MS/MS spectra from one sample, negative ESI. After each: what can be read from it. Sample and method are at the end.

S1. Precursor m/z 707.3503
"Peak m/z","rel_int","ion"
"127.076","100","C7H11O2-"
"171.066","58","C8H11O4-"
Call: Tentative composition C33H55O16-. (p = 0.71). Collision energy 27.5.

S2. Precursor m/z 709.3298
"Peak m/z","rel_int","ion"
"59.014","100","C2H3O2-"
"71.014","11","C3H3O2-"
"85.029","5","C4H5O2-"
"89.024","6","C3H5O3-"
"101.024","19","C4H5O3-"
"113.025","10","C5H5O3-"
"161.045","11","C6H9O5-"
"235.119","36","C10H19O6-"
"277.129","53","C12H21O7-"
"321.155","16","C14H25O8-"
"387.202","19","C19H31O8-"
Call: Tentative composition C32H53O17-. (p = 0.67). Collision energy 27.5.

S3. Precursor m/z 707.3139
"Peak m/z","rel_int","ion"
"59.014","100","C2H3O2-"
"71.014","9","C3H3O2-"
"85.030","4","C4H5O2-"
"101.024","18","C4H5O3-"
"113.025","7","C5H5O3-"
"161.045","10","C6H9O5-"
"235.119","37","C10H19O6-"
"277.129","48","C12H21O7-"
"321.155","7","C14H25O8-"
"385.186","9","C19H29O8-"
Call: Tentative composition C32H51O17-. (p = 0.83). Collision energy 27.5.

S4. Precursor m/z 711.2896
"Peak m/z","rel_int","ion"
"204.067","12","C11H10NO3-"
"251.119","8","C16H15N2O-"
"267.078","11","C15H11N2O3-"
"294.101","10","C15H12N5O2-"
"295.109","45","C17H15N2O3-"
"296.117","32","C17H16N2O3-•"
"311.103","9","C15H13N5O3-•"
"327.136","16","C18H19N2O4-"
"418.178","18",""
"436.188","10","C24H26N3O5-"
"480.178","8",""
"511.195","10","C24H27N6O7-"
"512.203","17",""
"619.244","13","C33H31N8O5- (C3H8O3 lost)"
"651.270","18","C34H35N8O6- (C2H4O2 lost)"
"679.264","63","C35H35N8O7- (CH4O lost)"
"693.278","19",""
"711.289","100","C36H39N8O8- (precursor)"
Call: Tentative composition C36H39N8O8-. (p = 0.83). Collision energy 27.5.

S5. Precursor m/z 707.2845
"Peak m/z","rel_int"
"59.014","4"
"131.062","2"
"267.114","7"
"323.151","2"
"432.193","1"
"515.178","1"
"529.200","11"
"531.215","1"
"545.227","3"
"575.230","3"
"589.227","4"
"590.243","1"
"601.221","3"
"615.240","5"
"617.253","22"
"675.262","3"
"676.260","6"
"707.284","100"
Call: Fragments with one fitting formula: 131.062 C8H7N2-, 59.014 C2H3O2-. Collision energy 27.5.

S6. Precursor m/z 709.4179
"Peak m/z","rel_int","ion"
"59.014","36","C2H3O2-"
"71.014","23","C3H3O2-"
"73.029","4","C3H5O2-"
"75.009","21","C2H3O3-"
"85.029","7","C4H5O2-"
"89.024","31","C3H5O3-"
"101.024","23","C4H5O3-"
"113.024","15","C5H5O3-"
"119.035","10","C4H7O4-"
"299.056","6","C16H11O6-"
"487.341","6",""
"649.397","100","C36H57O10- (C2H4O2 lost)"
Call: [M+CH3COO]- of C36H58O10; probably CC1(C)CCC2(C(=O)O)CCC3(C)C(=CCC4C5(C)CC(O)C(OC6OC(CO)C(O)C(O)C6O)C(C)(CO)C5CCC43C)C2C1 or a near isomer. (p = 0.74). Collision energy 27.5.
Chance of each structure for C36H58O10 [M+CH3COO]-: CC1(C)CCC2(C(=O)O)CCC3(C)C(=CCC4C5(C)CC(O)C(OC6OC(CO)C(O)C(O)C6O)C(C)(CO)C5CCC43C)C2C1, p=0.10; not listed, p=0.90

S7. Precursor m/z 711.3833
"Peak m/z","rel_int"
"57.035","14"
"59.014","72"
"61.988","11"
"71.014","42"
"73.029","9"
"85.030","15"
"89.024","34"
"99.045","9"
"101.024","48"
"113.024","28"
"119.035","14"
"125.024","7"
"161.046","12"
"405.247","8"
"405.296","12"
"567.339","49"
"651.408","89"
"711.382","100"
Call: Fragments with one fitting formula: 161.046 C6H9O5-, 125.024 C6H5O3-, 119.035 C4H7O4-, 113.024 C5H5O3-, 101.024 C4H5O3-, 99.045 C5H7O2-, 89.024 C3H5O3-, 85.030 C4H5O2-, 73.029 C3H5O2-, 71.014 C3H3O2-, 59.014 C2H3O2-, 57.035 C3H5O-. Collision energy 27.5.

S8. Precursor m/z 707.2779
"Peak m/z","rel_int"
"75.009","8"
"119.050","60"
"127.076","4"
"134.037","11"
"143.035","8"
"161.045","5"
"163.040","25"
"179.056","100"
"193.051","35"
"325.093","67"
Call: Ranked ion formulas (unconfirmed): C31H47O18- (score 0.75, explains 94%). Under C31H47O18-: fragment formulas: 325.093 C15H17O8-, 193.051 C10H9O4-, 179.056 C6H11O6-, 163.040 C9H7O3-, 161.045 C6H9O5-, 143.035 C6H7O4-, 127.076 C7H11O2-, 119.050 C8H7O-, 75.009 C2H3O3-. Collision energy 27.5.

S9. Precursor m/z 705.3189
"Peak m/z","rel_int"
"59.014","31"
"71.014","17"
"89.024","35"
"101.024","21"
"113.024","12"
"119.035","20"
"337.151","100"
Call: Ranked ion formulas (unconfirmed): C29H53O19- (score 0.88, explains 97%). Under C29H53O19-: main product ions: 337.151 C14H25O9-, 119.035 C4H7O4-, 113.024 C5H5O3-, 101.024 C4H5O3-, 89.024 C3H5O3-, 71.014 C3H3O2-, 59.014 C2H3O2-. Collision energy 27.5.

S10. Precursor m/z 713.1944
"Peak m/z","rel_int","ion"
"57.035","25","C3H5O-"
"99.045","24","C5H7O2-"
"101.024","6","C4H5O3-"
"125.024","53","C6H5O3-"
"149.061","9","C9H9O2-"
"178.027","17","C9H6O4-•"
"193.051","100","C10H9O4-"
"281.067","29","C13H13O7-"
"431.120","51","C18H23O12-"
Call: Tentative composition C31H37O19-. (p = 0.81). Collision energy 27.5.

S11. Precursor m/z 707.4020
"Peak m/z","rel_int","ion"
"59.014","100","C2H3O2-"
"71.014","22","C3H3O2-"
"89.024","27","C3H5O3-"
"101.024","17","C4H5O3-"
"113.024","14","C5H5O3-"
"119.035","12","C4H7O4-"
"179.056","8","C6H11O6-"
"283.024","13",""
"298.048","30","C16H10O6-•"
"299.057","4","C16H11O6-"
"647.381","51","C36H55O10- (C2H4O2 lost)"
"675.155","6",""
"707.404","16","C38H59O12- (precursor)"
Call: Tentative composition C38H59O12-. (p = 0.69). Collision energy 27.5.

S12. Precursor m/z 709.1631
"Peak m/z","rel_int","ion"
"59.014","8","C2H3O2-"
"255.030","8",""
"256.037","4",""
"283.025","16",""
"284.033","42","C15H8O6-•"
"298.048","15","C16H10O6-•"
"299.056","100","C16H11O6-"
"665.173","57","C30H33O17- (CO2 lost)"
Call: [M-H]- of C31H34O19; a weak lead is COc1cc(O)c2c(=O)c(OC3OC(COC(=O)CC(=O)O)C(O)C(O)C3O)c(-c3ccc(OC4OC(CO)C(O)C(O)C4O)cc3)oc2c1 or something close to it. Likely class: Flavonoids. (p = 0.53). Collision energy 27.5.
Chance of each structure for C31H34O19 [M-H]-: COc1cc(O)c2c(=O)c(OC3OC(COC(=O)CC(=O)O)C(O)C(O)C3O)c(-c3ccc(OC4OC(CO)C(O)C(O)C4O)cc3)oc2c1, p=0.31; COc1cc(O)c2c(=O)c(OC3OC(COC4OC(COC(=O)CC(=O)O)C(O)C(O)C4O)C(O)C(O)C3O)c(-c3ccc(O)cc3)oc2c1 (in silico), p=0.06; not listed, p=0.63

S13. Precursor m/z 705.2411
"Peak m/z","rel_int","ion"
"227.035","11","C13H7O4-"
"255.030","26",""
"256.037","5",""
"284.033","100","C15H8O6-•"
"285.041","12","C15H9O6-"
"561.125","9","C26H25O14-"
"705.241","59","C34H41O16- (precursor)"
Call: Tentative composition C34H41O16-. (p = 0.64). Collision energy 27.5.

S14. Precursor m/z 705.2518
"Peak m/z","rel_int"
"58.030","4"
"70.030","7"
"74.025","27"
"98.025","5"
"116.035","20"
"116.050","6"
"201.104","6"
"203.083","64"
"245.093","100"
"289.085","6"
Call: Ranked ion formulas (unconfirmed): C33H41N2O15- (score 0.11, explains 95%). Fragments with one fitting formula: 116.050 C8H6N-, 116.035 C4H6NO3-, 98.025 C4H4NO2-, 74.025 C2H4NO2-, 70.030 C3H4NO-. Collision energy 27.5.

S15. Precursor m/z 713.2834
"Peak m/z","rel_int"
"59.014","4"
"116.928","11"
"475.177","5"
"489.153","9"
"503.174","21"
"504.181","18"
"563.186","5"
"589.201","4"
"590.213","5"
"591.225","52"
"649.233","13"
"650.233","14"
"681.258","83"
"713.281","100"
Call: Precursor loses CH4O to 681.258. Fragments with one fitting formula: 59.014 C2H3O2-. Collision energy 27.5.

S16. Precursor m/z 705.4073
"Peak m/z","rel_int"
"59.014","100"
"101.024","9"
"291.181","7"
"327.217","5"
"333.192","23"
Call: Ranked ion formulas (unconfirmed): C35H61O14- (score 0.85, explains 92%). Under C35H61O14-: main product ions: 333.192 C16H29O7-, 327.217 C18H31O5-, 101.024 C4H5O3-, 59.014 C2H3O2-. Collision energy 27.5.

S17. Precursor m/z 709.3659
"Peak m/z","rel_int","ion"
"59.014","15","C2H3O2-"
"71.014","9","C3H3O2-"
"87.045","10","C4H7O2-"
"89.024","11","C3H5O3-"
"101.024","9","C4H5O3-"
"223.170","58","C14H23O2-"
"235.171","7","C15H23O2-"
"275.202","8","C18H27O2-"
"293.211","15",""
"311.223","100","C18H31O4-"
"415.146","26","C15H27O13-"
"709.365","36","C33H57O16- (precursor)"
Call: Tentative composition C33H57O16-. (p = 0.56). Collision energy 27.5.

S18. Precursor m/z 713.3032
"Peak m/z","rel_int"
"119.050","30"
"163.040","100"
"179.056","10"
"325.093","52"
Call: Ranked ion formulas (unconfirmed): C34H49O16- (score 0.89, explains 100%). Under C34H49O16-: fragments: 325.093 C15H17O8-, 179.056 C6H11O6-, 163.040 C9H7O3-, 119.050 C8H7O-. Collision energy 27.5.

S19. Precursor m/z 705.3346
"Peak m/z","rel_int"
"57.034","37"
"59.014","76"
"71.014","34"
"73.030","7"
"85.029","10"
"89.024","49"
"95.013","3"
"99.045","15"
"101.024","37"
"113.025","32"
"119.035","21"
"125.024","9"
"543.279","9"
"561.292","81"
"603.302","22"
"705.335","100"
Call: Ranked ion formulas (unconfirmed): C33H53O16- (score 0.89, explains 92%). Under C33H53O16-: assigned ions: 603.302 C29H47O13-, 561.292 C27H45O12-, 125.024 C6H5O3-, 119.035 C4H7O4-, 113.025 C5H5O3-, 101.024 C4H5O3-, 99.045 C5H7O2-, 95.013 C5H3O2-, 89.024 C3H5O3-, 85.029 C4H5O2-, 73.030 C3H5O2-, 71.014 C3H3O2-, 59.014 C2H3O2-, 57.034 C3H5O-. Collision energy 27.5.

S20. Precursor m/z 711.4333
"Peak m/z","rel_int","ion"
"57.035","89","C3H5O-"
"59.014","71","C2H3O2-"
"99.045","100","C5H7O2-"
"101.025","19","C4H5O3-"
"125.024","58","C6H5O3-"
"235.171","5","C15H23O2-"
"275.203","8","C18H27O2-"
"279.233","7","C18H31O2-"
"293.211","25",""
"711.435","19","C38H63O12- (precursor)"
Call: C38H63O12-; most likely C38H64O12 as [M-H]-. No structure assigned. (p = 0.71). Collision energy 27.5.

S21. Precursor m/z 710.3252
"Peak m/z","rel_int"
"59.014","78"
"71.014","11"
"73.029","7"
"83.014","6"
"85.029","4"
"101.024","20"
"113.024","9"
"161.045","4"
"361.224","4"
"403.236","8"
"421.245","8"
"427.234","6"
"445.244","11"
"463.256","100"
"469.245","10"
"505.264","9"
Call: Ranked ion formulas (unconfirmed): C31H52NO17- (score 0.64, explains 91%). Under C31H52NO17-: fragments: 469.245 C24H37O9-, 463.256 C22H39O10-, 445.244 C22H37O9-, 427.234 C22H35O8-, 421.245 C20H37O9-, 361.224 C18H33O7-, 161.045 C6H9O5-, 113.024 C5H5O3-, 101.024 C4H5O3-, 85.029 C4H5O2-, 83.014 C4H3O2-, 73.029 C3H5O2-, 71.014 C3H3O2-, 59.014 C2H3O2-. Collision energy 27.5.

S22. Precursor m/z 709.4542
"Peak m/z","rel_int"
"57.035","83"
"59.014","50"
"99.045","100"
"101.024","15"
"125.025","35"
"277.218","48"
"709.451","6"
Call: Ranked ion formulas (unconfirmed): C39H65O11- (score 0.63, explains 90%). If right, neutral C39H66O11, [M-H]-. Under C39H65O11-: fragment formulas: 277.218 C18H29O2-, 125.025 C6H5O3-, 101.024 C4H5O3-, 99.045 C5H7O2-, 59.014 C2H3O2-, 57.035 C3H5O-. Collision energy 27.5.

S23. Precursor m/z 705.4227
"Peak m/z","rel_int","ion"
"59.014","100","C2H3O2-"
"83.014","7","C4H3O2-"
"705.426","4","C39H61O11- (precursor)"
Call: C39H61O11-; most likely C39H62O11 as [M-H]-. No structure assigned. (p = 0.72). Collision energy 27.5.

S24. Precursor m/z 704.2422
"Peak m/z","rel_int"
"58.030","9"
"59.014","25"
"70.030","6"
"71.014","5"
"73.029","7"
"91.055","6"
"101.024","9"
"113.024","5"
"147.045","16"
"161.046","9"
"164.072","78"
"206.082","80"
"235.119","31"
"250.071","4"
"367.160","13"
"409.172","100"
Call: Ranked ion formulas (unconfirmed): C30H42NO18- (score 0.65, explains 97%). Under C30H42NO18-: assigned ions: 409.172 C17H29O11-, 367.160 C15H27O10-, 235.119 C10H19O6-, 206.082 C11H12NO3-, 164.072 C9H10NO2-, 161.046 C6H9O5-, 147.045 C9H7O2-, 113.024 C5H5O3-, 101.024 C4H5O3-, 91.055 C7H7-, 73.029 C3H5O2-, 71.014 C3H3O2-, 70.030 C3H4NO-, 59.014 C2H3O2-, 58.030 C2H4NO-. Collision energy 27.5.

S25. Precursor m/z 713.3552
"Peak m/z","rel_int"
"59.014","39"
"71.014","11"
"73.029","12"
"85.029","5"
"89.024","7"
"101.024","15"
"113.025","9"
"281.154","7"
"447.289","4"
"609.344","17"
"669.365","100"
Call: Ranked ion formulas (unconfirmed): C39H53O12- (score 0.60, explains 93%); C40H49N4O8- (score 0.09, explains 100%). If right, neutral C39H54O12, [M-H]-. Under C39H53O12-: assigned ions: 669.365 C38H53O10-, 609.344 C36H49O8-, 281.154 C19H21O2-, 113.025 C5H5O3-, 101.024 C4H5O3-, 89.024 C3H5O3-, 85.029 C4H5O2-, 73.029 C3H5O2-, 71.014 C3H3O2-, 59.014 C2H3O2-. Precursor loses CO2 to 669.365. Collision energy 27.5.

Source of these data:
Study organism: Astragalus membranaceus
Instrument: Q Exactive
Title: Reference metabolome of Astragalus membranaceus, several tissues, redundant spectra removed
